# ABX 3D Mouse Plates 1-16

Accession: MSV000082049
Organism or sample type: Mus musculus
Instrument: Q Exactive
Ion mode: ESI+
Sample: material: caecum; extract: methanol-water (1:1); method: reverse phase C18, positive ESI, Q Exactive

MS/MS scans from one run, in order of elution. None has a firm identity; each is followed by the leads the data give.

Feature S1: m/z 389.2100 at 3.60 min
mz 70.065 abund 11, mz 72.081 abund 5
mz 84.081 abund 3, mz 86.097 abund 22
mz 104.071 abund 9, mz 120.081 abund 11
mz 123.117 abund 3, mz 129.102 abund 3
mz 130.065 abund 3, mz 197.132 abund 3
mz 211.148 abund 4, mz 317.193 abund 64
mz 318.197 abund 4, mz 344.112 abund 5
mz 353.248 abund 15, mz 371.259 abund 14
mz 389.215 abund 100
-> By mass alone: 120.081 C8H10N+, 104.071 C4H10NO2+, 86.097 C5H12N+, 84.081 C5H10N+, 72.081 C4H10N+, 70.065 C4H8N+. Possible markers: 120.081 (phenylalanine immonium), 86.097 (leucine or isoleucine immonium), 70.065 (proline immonium).

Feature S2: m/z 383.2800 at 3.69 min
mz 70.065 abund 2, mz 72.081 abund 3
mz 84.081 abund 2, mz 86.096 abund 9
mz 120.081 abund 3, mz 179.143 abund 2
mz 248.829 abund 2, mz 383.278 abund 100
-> Candidate ion formulas, none certain: C23H35N4O+ (89% of fragment height). Top candidate: [M+H]+ of C23H34N4O. Under C23H35N4O+: main product ions: 179.143 C12H19O+, 120.081 C8H10N+, 86.096 C5H12N+, 84.081 C5H10N+, 72.081 C4H10N+, 70.065 C4H8N+.

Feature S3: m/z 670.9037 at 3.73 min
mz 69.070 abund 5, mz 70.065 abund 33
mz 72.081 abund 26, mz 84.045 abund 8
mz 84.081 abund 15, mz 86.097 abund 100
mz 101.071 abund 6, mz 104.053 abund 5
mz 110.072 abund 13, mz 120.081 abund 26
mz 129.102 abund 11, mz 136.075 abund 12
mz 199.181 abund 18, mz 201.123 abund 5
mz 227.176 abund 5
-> By mass alone: 129.102 C6H13N2O+, 120.081 C8H10N+, 110.072 C5H8N3+, 101.071 C4H9N2O+, 86.097 C5H12N+, 84.081 C5H10N+, 84.045 C4H6NO+, 72.081 C4H10N+, 70.065 C4H8N+, 69.070 C5H9+. Possible markers: 120.081 (phenylalanine immonium), 86.097 (leucine or isoleucine immonium), 70.065 (proline immonium).
